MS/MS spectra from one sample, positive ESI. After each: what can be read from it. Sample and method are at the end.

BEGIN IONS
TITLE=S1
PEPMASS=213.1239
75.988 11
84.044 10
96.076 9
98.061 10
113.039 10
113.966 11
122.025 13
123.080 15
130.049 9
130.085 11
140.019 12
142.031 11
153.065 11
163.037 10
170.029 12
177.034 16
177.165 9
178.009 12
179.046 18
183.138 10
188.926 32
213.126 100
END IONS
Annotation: Fragments with one fitting formula: 98.061 C5H8NO+. Elutes at 57 s.

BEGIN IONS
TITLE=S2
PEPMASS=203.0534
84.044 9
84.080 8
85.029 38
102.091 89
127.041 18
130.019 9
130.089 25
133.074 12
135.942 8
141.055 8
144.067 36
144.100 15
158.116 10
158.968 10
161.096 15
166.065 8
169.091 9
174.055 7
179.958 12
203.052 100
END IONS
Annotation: Unassigned. Elutes at 55 s.

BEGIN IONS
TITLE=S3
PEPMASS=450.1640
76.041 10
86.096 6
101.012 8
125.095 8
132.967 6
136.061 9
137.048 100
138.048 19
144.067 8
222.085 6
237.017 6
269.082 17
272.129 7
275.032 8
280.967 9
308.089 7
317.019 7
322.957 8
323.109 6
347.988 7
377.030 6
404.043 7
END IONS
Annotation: Fragments with one fitting formula: 144.067 C6H10NO3+, 86.096 C5H12N+. Elutes at 53 s.

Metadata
Source: Mus musculus
Mass spectrometer: maXis 4G
Preparation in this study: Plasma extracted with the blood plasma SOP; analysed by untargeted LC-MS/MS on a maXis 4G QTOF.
Group: germ-free mouse
Study: Nobel twin study blood plasma
Keywords: blood, serum, twins, NAFLD, Cirrhosis
